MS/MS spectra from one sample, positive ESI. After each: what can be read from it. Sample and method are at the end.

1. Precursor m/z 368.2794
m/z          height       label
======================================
160.1052     993
161.1248     745
172.0969     903          C8H14NO3+
177.1256     790          C12H17O+
181.0458     835
181.1477     767
189.1053     790
251.1267     1038
252.1408     880
280.1593     767
282.2198     767          C20H28N+ loss of CH10O4
350.2666     8305         C21H36NO3+ loss of H2O
351.2741     1760
368.2791     9999         C21H38NO4+ (precursor)
Tentative composition C21H38NO4+. tR 4.7 min.

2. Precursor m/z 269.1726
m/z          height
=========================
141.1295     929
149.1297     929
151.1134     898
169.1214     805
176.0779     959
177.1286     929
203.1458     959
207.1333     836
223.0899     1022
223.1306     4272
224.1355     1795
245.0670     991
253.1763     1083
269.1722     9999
Precursor loses C2H6O to 223.1306. Low-mass fragments fit 151.1134 C10H15O+. No formula scored well. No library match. tR 4.7 min.

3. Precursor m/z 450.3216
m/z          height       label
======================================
149.0957     1516         C10H13O+
161.1307     1575         C12H17+
163.1129     1428         C11H15O+
228.1511     1457
229.1931     1982         C17H25+
239.1825     1341
267.2042     1516
321.2584     1661         C24H33+
339.2721     3178         C24H35O+
340.2727     1428
413.2544     1371
414.3014     9999         C26H40NO3+ loss of 2 H2O
415.3051     4751
432.3134     4023         C26H42NO4+ loss of H2O
Likely formula C26H43NO5 ([M+H]+, ion C26H44NO5+). tR 4.7 min.
Structure candidates for C26H43NO5 [M+H]+, most likely first: glycodeoxycholic acid, CC(CCC(=O)NCC(=O)O)C1CCC2C3CCC4CC(O)CCC4(C)C3CC(O)C12C, p=0.30 | Glycohyodeoxycholic acid, CC(CCC(=O)NCC(=O)O)C1CCC2C3CC(O)C4CC(O)CCC4(C)C3CCC12C, p=0.04 | CC(CCC(=O)NCC(=O)O)C1CCC2C3C(O)CC4C(O)CCCC4(C)C3CCC12C, p=0.03 | not listed, p=0.63

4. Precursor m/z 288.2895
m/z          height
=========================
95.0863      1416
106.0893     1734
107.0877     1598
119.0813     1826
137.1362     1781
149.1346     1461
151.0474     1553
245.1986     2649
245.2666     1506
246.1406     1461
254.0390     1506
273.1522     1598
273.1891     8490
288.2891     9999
Ion formula C17H38NO2+; adduct and structure open. This scan alone may not settle the call. Some main peaks are unassigned, so the spectrum may be mixed. tR 4.8 min.

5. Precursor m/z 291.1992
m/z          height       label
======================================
95.0851      464          C7H11+
97.0993      472
107.0886     359
115.0800     350
117.0689     341
119.0901     402          C6H15S+
245.1876     350
273.1894     9999         C15H29O2S+ loss of H2O
274.1552     359
274.1925     1872
275.1978     787
278.1337     437
289.2932     446
291.1967     1680         C15H31O3S+ (precursor)
Likely formula C15H30O3S ([M+H]+, ion C15H31O3S+). This scan alone may not settle the call. tR 4.8 min.

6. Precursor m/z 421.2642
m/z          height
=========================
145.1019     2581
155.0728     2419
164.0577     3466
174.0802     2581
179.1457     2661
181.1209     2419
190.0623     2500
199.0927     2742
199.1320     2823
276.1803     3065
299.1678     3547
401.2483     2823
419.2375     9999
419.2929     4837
No formula scored well. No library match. tR 4.8 min.

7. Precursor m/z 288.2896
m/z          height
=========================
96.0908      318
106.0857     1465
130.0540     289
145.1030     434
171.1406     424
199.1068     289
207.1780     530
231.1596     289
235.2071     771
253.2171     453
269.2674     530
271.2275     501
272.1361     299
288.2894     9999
Tentative composition C17H38NO2+. tR 4.8 min.

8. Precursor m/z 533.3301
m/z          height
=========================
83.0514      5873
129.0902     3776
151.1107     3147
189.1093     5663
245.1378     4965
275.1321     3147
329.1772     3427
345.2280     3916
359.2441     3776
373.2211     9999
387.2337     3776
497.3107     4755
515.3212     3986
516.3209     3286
Precursor loses H2O to 515.3212, 2 H2O to 497.3107. No formula scored well. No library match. tR 4.8 min.

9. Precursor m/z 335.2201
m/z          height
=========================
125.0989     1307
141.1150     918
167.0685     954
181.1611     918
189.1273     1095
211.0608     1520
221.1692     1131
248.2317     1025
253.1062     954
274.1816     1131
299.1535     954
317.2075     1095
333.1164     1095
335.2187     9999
Tentative composition C20H31O4+. This scan alone may not settle the call. tR 4.8 min.

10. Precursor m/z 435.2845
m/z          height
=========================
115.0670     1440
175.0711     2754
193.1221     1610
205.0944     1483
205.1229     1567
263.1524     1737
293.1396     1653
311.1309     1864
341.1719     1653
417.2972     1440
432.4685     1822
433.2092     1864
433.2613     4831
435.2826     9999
No formula scored well. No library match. tR 4.9 min.

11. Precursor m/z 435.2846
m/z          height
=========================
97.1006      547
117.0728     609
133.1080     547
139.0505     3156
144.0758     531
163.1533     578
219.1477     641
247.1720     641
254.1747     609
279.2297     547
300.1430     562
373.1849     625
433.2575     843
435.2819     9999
Low-mass fragments fit 97.1006 C7H13+. No formula scored well. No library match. tR 4.9 min.

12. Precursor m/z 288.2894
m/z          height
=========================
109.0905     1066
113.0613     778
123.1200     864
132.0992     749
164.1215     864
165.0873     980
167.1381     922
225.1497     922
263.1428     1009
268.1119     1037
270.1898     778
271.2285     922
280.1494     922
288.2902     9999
Tentative composition C17H38NO2+. tR 5.0 min.

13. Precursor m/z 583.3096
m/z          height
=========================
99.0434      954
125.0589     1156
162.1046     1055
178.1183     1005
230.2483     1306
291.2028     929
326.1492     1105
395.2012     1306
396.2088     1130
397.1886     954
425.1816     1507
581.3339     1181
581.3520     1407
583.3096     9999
Tentative composition C28H48NaO11+. This ion alone may not settle the call. tR 5.0 min.

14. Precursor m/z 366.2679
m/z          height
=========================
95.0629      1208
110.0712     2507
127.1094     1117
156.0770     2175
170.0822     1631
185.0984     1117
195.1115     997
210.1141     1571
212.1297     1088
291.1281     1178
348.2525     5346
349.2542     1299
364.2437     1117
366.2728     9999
Formula candidates: C21H36NO4+ (score 0.10, explains 51%). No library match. tR 5.0 min.

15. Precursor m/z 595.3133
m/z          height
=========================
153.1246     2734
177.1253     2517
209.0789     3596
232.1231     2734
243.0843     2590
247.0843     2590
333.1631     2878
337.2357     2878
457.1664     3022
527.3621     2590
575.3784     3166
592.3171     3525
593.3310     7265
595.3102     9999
Tentative composition C29H48NaO11+. This ion alone may not settle the call. tR 5.0 min.

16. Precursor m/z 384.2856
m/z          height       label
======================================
95.0864      1015         C7H11+
113.0707     2776         C5H9N2O+
121.1030     1821         C9H13+
159.0774     4807         C6H11N2O3+
160.0793     1522
191.1787     1671         C14H23+
208.2096     1493
209.1915     1671         C14H25O+
321.1878     1224
367.2598     9999         C20H35N2O4+ loss of NH3
367.3578     1045
368.2634     3313
369.2670     1284
384.2837     2387         C20H38N3O4+ (precursor)
Tentatively the lipid FA 14:1 amide of citrulline (C20H37N3O4, [M+H]+). tR 5.2 min.

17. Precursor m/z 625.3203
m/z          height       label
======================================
85.0654      1605         C5H9O+
131.0850     1514
141.0585     1789
175.1094     2890         C10H16NaO+
176.1202     1560
211.0923     1743         C9H16NaO4+
295.2270     2018
323.1499     1560
401.2409     1972         C17H37O10+
465.2510     1881
571.4477     1743
623.3407     3806
623.3885     1697
625.3241     9999         C30H50NaO12+ (precursor)
Tentative composition C30H50NaO12+. This ion alone may not settle the call. tR 5.3 min.

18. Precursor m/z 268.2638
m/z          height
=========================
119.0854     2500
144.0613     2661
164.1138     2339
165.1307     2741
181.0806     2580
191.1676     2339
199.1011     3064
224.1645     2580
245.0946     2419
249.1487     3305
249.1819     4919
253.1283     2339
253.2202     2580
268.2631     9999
Tentative composition C17H34NO+. This scan alone may not settle the call. Some main peaks are unassigned, so the spectrum may be mixed. tR 5.3 min.

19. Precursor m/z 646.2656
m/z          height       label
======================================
149.0598     9853         C9H9O2+
150.0620     1102
150.1013     236
209.1152     321
315.1232     5976         C18H19O5+
316.1266     1274
332.1512     1137         C18H22NO5+
333.1530     226
334.0966     290
335.1421     215
335.2236     392
337.0595     522
337.1048     9999
383.2029     229
Tentatively Diethylene glycol dibenzoate, O=C(OCCOCCOC(=O)c1ccccc1)c1ccccc1 (C18H18O5, [2M+NH4]+). This ion alone may not settle the call. tR 5.4 min.

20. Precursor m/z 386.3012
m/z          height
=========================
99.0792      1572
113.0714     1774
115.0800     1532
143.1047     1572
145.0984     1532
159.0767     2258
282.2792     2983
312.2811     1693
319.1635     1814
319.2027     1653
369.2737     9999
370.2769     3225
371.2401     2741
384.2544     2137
Ion formula C20H40N3O4+; adduct and structure open. This scan alone may not settle the call. Some main peaks are unassigned, so the spectrum may be mixed. tR 5.5 min.

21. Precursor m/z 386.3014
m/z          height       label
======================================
113.0723     582          C5H9N2O+
115.0884     545          C5H11N2O+
159.0762     3659         C6H11N2O3+
176.1041     545          C6H14N3O3+
211.2114     727
325.2849     788          C19H37N2O2+ loss of CH3NO2
331.2691     545
367.2930     606
369.2762     9999         C20H37N2O4+ loss of NH3
370.2749     3647
371.2791     1273
377.2051     558
384.3281     654
386.3016     1443         C20H40N3O4+ (precursor)
Tentatively Citrulline-C14:0, CCCCCCCCCCCCCC(=O)NC(CCCNC(N)=O)C(=O)O or a related isomer (C20H39N3O4, [M+H]+). This structure is predicted, not taken from a compound database. Likely class: Carboxylic acids and derivatives. tR 5.6 min.
Structure candidates for C20H39N3O4 [M+H]+, most likely first: Citrulline-C14:0, CCCCCCCCCCCCCC(=O)NC(CCCNC(N)=O)C(=O)O (in silico), p=0.51 | not listed, p=0.49

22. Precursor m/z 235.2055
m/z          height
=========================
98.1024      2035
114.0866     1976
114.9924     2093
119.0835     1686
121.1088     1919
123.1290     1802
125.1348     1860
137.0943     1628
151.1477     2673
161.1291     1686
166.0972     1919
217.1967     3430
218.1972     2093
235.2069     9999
Tentative composition C16H27O+. Some main peaks are unassigned, so the spectrum may be mixed. tR 5.6 min.

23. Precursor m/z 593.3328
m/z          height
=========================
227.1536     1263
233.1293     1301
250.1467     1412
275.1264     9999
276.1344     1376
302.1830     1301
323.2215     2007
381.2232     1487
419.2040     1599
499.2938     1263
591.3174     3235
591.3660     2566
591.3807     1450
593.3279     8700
Formula candidates: C33H45N4O6+ (score 0.10, explains 81%). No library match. tR 5.6 min.

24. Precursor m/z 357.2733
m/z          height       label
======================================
102.0607     1860
114.0971     1534
129.0664     6371         C5H9N2O2+
130.0505     8788         C5H8NO3+
145.0574     1675
147.0759     6884         C5H11N2O3+
148.0784     1628
163.1484     1721         C12H19+
211.2053     2140         C14H27O+
219.1098     2418
228.2299     4650         C14H30NO+
339.2638     3813         C19H35N2O3+ loss of H2O
340.2470     1999         C19H34NO4+ loss of NH3
357.2722     9999         C19H37N2O4+ (precursor)
[M+H]+ of C19H36N2O4; probably Gln-C14:0, CCCCCCCCCCCCCC(=O)NC(CCC(N)=O)C(=O)O or a near isomer. tR 5.6 min.
Structure candidates for C19H36N2O4 [M+H]+, most likely first: Gln-C14:0, CCCCCCCCCCCCCC(=O)NC(CCC(N)=O)C(=O)O, p=0.34 | not listed, p=0.66

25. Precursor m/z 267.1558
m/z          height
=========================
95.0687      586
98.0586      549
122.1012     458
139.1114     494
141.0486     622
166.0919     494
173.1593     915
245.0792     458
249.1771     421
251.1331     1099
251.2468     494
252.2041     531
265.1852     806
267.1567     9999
Tentative composition C13H24NaO4+. This ion alone may not settle the call. tR 5.6 min.

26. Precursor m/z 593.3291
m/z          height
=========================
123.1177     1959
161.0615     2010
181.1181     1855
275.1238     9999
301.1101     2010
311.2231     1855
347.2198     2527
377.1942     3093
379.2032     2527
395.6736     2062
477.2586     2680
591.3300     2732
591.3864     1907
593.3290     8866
Low-mass fragments fit 123.1177 C9H15+. No formula scored well. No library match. tR 5.6 min.

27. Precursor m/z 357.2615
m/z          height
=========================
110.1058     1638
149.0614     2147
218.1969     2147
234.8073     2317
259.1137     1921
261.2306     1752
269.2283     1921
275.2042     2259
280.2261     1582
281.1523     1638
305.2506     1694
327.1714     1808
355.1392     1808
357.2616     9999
Tentative composition C18H38NaO5+. This ion alone may not settle the call. Some main peaks are unassigned, so the spectrum may be mixed. tR 5.7 min.

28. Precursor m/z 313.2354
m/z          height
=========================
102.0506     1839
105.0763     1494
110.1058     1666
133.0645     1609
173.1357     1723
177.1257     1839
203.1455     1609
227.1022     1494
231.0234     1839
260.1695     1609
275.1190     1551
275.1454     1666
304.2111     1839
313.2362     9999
Tentative composition C18H33O4+. This scan alone may not settle the call. Some main peaks are unassigned, so the spectrum may be mixed. tR 5.7 min.

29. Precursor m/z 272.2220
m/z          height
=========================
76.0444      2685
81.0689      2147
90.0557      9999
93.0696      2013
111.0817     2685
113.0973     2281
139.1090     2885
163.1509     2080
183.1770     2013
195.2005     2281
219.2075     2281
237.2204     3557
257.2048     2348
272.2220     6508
Tentative composition C15H30NO3+. tR 5.7 min.

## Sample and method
Sample origin: Homo sapiens
Acquired on: maXis
This injection: method: reverse phase C18, positive ESI, Maxis Impact II; material: skin swab, armpit; time: Week 8; clinical group: healthy
Dataset: Lululemon clothes study
Accession: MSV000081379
